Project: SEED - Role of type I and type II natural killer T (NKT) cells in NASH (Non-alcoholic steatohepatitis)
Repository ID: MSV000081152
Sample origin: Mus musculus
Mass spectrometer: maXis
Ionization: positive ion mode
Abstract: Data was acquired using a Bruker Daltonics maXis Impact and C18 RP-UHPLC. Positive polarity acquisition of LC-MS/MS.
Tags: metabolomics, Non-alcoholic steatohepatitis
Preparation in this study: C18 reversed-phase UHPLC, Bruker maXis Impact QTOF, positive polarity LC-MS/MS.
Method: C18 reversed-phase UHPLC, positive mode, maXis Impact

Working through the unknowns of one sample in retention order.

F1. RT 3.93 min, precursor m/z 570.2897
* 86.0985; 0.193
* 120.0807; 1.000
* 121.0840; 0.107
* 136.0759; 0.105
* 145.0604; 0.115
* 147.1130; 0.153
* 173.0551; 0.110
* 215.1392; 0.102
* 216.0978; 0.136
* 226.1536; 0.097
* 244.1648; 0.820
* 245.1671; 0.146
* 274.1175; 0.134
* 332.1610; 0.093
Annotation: Fragments with one fitting formula: 147.1130 C6H15N2O2+, 136.0759 C8H10NO+, 120.0807 C8H10N+. Possible markers: 120.0807 (phenylalanine immonium).

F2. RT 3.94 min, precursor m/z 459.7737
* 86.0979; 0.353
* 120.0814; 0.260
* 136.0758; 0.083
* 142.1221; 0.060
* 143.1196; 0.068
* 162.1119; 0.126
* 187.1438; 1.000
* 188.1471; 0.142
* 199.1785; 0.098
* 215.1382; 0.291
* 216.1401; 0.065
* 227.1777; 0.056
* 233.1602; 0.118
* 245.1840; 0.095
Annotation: Fragments with one fitting formula: 136.0758 C8H10NO+, 120.0814 C8H10N+. Possible markers: 120.0814 (phenylalanine immonium).

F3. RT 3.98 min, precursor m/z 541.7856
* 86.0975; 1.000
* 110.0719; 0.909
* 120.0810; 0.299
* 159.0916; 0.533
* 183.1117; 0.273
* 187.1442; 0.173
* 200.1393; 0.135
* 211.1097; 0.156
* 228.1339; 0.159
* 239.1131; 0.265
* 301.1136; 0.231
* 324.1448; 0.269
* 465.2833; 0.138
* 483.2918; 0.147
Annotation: Fragments with one fitting formula: 159.0916 C10H11N2+, 120.0810 C8H10N+, 110.0719 C5H8N3+. Possible markers: 159.0916 (tryptophan immonium), 120.0810 (phenylalanine immonium), 110.0719 (histidine immonium).

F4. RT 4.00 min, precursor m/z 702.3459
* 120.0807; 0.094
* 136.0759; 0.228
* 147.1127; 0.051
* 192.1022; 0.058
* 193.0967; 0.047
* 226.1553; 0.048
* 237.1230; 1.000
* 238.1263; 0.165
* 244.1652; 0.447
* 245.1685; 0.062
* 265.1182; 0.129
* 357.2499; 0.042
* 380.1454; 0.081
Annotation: Fragments with one fitting formula: 147.1127 C6H15N2O2+, 136.0759 C8H10NO+, 120.0807 C8H10N+. Possible markers: 136.0759 (tyrosine immonium).

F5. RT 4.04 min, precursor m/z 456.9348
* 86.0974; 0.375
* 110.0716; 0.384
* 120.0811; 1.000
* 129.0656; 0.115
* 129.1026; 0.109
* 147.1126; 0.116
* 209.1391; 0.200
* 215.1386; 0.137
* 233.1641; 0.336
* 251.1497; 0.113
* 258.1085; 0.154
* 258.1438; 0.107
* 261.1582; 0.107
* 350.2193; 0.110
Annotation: Fragments with one fitting formula: 147.1126 C6H15N2O2+, 129.1026 C6H13N2O+, 129.0656 C5H9N2O2+, 120.0811 C8H10N+, 110.0716 C5H8N3+. Possible markers: 120.0811 (phenylalanine immonium), 110.0716 (histidine immonium).

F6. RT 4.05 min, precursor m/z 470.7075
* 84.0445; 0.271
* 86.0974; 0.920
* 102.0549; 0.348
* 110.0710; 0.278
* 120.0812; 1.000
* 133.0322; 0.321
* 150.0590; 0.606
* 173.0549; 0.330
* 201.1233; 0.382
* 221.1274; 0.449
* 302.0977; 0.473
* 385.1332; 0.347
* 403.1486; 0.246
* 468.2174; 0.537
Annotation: Fragments with one fitting formula: 120.0812 C8H10N+, 110.0710 C5H8N3+, 102.0549 C4H8NO2+, 84.0445 C4H6NO+. Possible markers: 120.0812 (phenylalanine immonium), 110.0710 (histidine immonium), 84.0445 (glutamate or glutamine fragment).

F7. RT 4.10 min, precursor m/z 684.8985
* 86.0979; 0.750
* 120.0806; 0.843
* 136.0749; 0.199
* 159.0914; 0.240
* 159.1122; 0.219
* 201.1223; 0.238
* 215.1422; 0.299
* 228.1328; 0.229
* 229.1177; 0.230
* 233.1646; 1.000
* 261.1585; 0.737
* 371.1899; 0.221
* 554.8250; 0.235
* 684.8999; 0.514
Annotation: Fragments with one fitting formula: 120.0806 C8H10N+. Possible markers: 120.0806 (phenylalanine immonium).

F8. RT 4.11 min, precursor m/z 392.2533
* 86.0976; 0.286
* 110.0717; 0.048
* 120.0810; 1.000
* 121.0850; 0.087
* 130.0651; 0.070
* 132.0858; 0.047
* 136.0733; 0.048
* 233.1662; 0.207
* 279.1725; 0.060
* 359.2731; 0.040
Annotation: [M+H]+ of C21H33N3O4; a weak lead is Phe-Leu-Ile, CCC(C)C(NC(=O)C(CC(C)C)NC(=O)C(N)Cc1ccccc1)C(=O)O or something close to it. Class: Polypeptides.
Peak formulas, by exact mass: 110.0717 C5H8N3+; 120.0810 C8H10N+; 130.0651 C9H8N+; 233.1662 C14H21N2O+

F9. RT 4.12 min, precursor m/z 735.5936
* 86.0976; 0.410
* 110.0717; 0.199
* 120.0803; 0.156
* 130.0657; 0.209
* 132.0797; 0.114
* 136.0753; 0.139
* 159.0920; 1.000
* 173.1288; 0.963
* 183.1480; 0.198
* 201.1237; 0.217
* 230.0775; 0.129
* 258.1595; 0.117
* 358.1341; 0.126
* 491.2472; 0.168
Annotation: Fragments with one fitting formula: 173.1288 C8H17N2O2+, 159.0920 C10H11N2+, 130.0657 C9H8N+, 110.0717 C5H8N3+. Possible markers: 159.0920 (tryptophan immonium), 130.0657 (indole methylene), 110.0717 (histidine immonium).

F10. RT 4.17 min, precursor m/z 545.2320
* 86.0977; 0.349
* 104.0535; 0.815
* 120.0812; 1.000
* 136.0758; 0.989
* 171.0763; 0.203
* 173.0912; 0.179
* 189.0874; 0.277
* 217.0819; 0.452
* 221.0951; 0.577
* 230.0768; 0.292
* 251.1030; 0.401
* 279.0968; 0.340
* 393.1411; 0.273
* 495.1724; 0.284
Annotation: Fragments with one fitting formula: 171.0763 C7H11N2O3+, 136.0758 C8H10NO+, 120.0812 C8H10N+. Possible markers: 136.0758 (tyrosine immonium), 120.0812 (phenylalanine immonium).

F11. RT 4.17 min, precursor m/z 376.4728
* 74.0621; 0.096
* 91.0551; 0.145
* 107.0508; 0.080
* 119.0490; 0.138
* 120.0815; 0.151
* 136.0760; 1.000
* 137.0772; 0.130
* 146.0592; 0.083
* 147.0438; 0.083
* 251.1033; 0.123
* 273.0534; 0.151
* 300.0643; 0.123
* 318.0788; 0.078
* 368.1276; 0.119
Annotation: Fragments with one fitting formula: 136.0760 C8H10NO+, 119.0490 C8H7O+. Possible markers: 136.0760 (tyrosine immonium).

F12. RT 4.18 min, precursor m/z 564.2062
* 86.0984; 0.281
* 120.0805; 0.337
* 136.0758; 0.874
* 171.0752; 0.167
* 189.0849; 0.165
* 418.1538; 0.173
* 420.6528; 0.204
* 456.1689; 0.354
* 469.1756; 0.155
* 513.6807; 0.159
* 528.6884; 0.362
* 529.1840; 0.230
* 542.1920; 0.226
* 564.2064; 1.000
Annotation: Fragments with one fitting formula: 136.0758 C8H10NO+, 120.0805 C8H10N+. Possible markers: 136.0758 (tyrosine immonium), 120.0805 (phenylalanine immonium).

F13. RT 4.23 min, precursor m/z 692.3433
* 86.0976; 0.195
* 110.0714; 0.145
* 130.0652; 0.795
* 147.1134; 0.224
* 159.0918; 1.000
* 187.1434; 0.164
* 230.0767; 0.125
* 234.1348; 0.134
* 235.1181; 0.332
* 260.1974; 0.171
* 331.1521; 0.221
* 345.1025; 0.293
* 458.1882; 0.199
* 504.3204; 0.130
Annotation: Fragments with one fitting formula: 159.0918 C10H11N2+, 147.1134 C6H15N2O2+, 130.0652 C9H8N+, 110.0714 C5H8N3+. Possible markers: 159.0918 (tryptophan immonium), 130.0652 (indole methylene).

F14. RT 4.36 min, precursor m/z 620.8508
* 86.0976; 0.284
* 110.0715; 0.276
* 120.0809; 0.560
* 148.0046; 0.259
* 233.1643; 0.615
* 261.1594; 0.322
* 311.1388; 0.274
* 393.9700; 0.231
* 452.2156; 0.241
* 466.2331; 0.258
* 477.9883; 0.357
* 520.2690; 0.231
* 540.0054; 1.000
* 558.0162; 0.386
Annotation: Fragments with one fitting formula: 120.0809 C8H10N+, 110.0715 C5H8N3+. Possible markers: 120.0809 (phenylalanine immonium), 110.0715 (histidine immonium).

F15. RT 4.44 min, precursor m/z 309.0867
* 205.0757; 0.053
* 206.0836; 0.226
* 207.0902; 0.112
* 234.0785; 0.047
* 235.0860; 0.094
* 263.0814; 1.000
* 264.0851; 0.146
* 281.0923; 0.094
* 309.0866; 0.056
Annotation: [M+H]+ of C17H12N2O4, probably Flazin, O=C(O)c1cc2c([nH]c3ccccc32)c(-c2ccc(CO)o2)n1. Class: Harmala alkaloids.
Structure candidates for C17H12N2O4 [M+H]+, most likely first: Flazin, O=C(O)c1cc2c([nH]c3ccccc32)c(-c2ccc(CO)o2)n1 (0.81); something else (0.19)
Peak formulas, by exact mass: 205.0757 C14H9N2+; 206.0836 C14H10N2+•; 235.0860 C15H11N2O+; 263.0814 C16H11N2O2+; 281.0923 C16H13N2O3+; 309.0866 precursor

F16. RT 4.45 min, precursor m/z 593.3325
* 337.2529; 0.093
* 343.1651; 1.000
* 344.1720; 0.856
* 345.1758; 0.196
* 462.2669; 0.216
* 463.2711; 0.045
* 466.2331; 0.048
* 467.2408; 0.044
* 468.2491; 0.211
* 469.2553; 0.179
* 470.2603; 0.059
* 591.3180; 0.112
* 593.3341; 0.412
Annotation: Ion C33H45N4O6+, likely [M+H]+ of C33H44N4O6; structure open. Class: Tetrapyrroles and derivatives.
Structure candidates for C33H44N4O6 [M+H]+, most likely first: CCC1=C(C)C(=O)NC1CC1=NC(=Cc2[nH]c(CC3NC(=O)C(CC)C3C)c(C)c2CCC(=O)O)C(CCC(=O)O)=C1C (in silico) (0.12); CCC=C(C)C(Cc1[nH]c(C=C2N=C(CC3NC(=O)C(C)=C3CC)C(C)=C2CCC(=O)O)c(CCC(=O)O)c1C)NC=O (0.04); something else (0.84)
Peak formulas, by exact mass: 337.2529 C24H33O+; 343.1651 C19H23N2O4+; 462.2669 C32H34N2O+•; 466.2331 C26H32N3O5+; 468.2491 C26H34N3O5+; 593.3341 precursor

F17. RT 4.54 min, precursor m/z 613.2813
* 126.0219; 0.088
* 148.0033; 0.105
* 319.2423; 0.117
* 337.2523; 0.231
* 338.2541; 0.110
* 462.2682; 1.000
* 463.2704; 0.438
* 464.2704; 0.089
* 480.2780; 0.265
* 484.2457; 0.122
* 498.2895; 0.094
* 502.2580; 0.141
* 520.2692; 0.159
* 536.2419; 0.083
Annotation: Best ion formula, uncertain: C26H49N2O10S2+.

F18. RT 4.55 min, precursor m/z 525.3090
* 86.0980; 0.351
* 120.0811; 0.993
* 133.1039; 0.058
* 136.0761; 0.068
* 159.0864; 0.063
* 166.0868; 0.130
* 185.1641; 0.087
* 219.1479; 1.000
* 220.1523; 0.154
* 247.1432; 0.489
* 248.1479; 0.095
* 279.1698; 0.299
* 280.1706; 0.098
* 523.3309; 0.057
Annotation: Ion C29H41N4O5+, likely [M+H]+ of C29H40N4O5; structure open.

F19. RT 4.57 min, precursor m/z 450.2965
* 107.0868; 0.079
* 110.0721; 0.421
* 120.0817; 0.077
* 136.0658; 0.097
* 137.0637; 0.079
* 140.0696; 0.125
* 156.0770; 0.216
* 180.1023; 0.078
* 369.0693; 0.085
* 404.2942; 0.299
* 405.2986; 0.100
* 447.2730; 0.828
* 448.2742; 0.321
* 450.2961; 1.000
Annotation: Best ion formula, uncertain: C24H40N3O5+. This scan alone may not settle the call.

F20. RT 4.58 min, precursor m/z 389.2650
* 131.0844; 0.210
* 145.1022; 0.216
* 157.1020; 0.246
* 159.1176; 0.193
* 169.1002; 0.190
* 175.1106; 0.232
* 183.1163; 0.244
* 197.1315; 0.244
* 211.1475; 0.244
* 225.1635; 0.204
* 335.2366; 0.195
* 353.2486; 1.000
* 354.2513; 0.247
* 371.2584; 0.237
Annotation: Not annotated.

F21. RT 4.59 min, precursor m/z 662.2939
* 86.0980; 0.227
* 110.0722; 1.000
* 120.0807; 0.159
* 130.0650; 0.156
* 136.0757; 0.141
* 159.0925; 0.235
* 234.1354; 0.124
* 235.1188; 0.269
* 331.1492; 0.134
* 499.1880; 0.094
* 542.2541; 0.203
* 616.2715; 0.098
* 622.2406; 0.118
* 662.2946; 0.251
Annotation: Fragments with one fitting formula: 136.0757 C8H10NO+, 130.0650 C9H8N+, 120.0807 C8H10N+. Possible markers: 130.0650 (indole methylene), 120.0807 (phenylalanine immonium).

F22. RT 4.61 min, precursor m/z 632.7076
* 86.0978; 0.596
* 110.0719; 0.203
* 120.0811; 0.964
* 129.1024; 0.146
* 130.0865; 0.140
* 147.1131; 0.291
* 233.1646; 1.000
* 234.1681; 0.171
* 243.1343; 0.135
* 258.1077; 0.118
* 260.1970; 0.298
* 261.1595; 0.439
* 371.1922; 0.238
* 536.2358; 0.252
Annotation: Fragments with one fitting formula: 147.1131 C6H15N2O2+, 130.0865 C6H12NO2+, 129.1024 C6H13N2O+, 120.0811 C8H10N+. Possible markers: 120.0811 (phenylalanine immonium).

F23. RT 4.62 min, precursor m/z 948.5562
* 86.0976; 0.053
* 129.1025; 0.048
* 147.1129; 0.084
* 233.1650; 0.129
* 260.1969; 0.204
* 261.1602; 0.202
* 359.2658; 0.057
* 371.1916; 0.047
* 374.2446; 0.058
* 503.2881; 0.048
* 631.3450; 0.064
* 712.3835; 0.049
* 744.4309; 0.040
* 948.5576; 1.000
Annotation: Best ion formula, uncertain: C49H74N9O10+.
Peak formulas, by exact mass: 129.1025 C6H13N2O+; 147.1129 C6H15N2O2+; 233.1650 C14H21N2O+; 260.1969 C12H26N3O3+; 261.1602 C15H21N2O2+; 359.2658 C17H35N4O4+; 371.1916 C15H31O10+; 374.2446 C21H32N3O3+; 631.3450 C31H47N6O8+; 744.4309 C37H58N7O9+; 948.5576 precursor

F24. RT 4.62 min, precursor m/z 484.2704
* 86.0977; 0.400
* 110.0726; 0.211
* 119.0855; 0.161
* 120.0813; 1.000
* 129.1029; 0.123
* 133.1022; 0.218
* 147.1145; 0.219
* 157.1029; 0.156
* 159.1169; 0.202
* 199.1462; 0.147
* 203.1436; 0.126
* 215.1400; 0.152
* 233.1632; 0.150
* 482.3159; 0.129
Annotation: Best ion formula, uncertain: C29H34N5O2+.
Peak formulas, by exact mass: 119.0855 C9H11+; 120.0813 C8H10N+; 129.1029 C6H13N2O+; 133.1022 C10H13+; 159.1169 C12H15+; 203.1436 C14H19O+; 233.1632 C12H19N5+•

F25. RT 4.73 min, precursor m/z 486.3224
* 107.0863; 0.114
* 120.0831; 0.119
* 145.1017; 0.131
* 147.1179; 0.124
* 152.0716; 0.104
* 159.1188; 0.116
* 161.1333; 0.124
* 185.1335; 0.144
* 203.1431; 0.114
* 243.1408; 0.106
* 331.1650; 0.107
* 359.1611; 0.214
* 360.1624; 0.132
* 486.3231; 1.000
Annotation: Ion formula C29H44NO5+; adduct and structure open. This scan alone may not settle the call.

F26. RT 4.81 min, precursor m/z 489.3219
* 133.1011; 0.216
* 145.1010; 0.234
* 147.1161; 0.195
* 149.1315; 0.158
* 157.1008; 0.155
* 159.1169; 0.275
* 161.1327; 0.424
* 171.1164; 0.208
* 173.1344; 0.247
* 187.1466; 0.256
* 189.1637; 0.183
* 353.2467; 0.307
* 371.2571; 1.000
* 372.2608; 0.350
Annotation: Fragments with one fitting formula: 161.1327 C12H17+, 159.1169 C12H15+, 145.1010 C11H13+, 133.1011 C10H13+.

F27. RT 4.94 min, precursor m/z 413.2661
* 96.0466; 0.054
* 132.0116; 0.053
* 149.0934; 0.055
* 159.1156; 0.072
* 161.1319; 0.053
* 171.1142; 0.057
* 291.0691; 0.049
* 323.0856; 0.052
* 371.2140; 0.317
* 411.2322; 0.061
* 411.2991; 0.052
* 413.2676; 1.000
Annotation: Best ion formula, uncertain: C24H38NaO4+.

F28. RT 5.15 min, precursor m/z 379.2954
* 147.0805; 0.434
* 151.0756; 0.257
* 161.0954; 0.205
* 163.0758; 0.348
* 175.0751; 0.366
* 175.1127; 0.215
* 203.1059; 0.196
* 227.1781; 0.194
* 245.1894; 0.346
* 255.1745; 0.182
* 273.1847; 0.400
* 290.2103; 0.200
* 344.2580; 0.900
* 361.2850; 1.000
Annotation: Ion C22H39N2O3+, likely [M+H]+ of C22H38N2O3; structure open.
Peak formulas, by exact mass: 147.0805 C10H11O+; 151.0756 C9H11O2+; 161.0954 C11H13O+; 163.0758 C10H11O2+; 175.0751 C11H11O2+; 175.1127 C12H15O+; 245.1894 C17H25O+; 344.2580 C22H34NO2+; 361.2850 C22H37N2O2+

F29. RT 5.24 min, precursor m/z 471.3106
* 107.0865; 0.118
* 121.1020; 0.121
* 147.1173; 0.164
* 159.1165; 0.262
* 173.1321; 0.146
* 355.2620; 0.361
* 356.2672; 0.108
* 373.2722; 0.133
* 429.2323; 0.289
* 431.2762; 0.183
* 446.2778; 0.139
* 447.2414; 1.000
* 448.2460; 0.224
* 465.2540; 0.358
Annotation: Ion formula C29H43O5+; adduct and structure open. This scan alone may not settle the call. Much of the strong signal is not assigned to this ion.
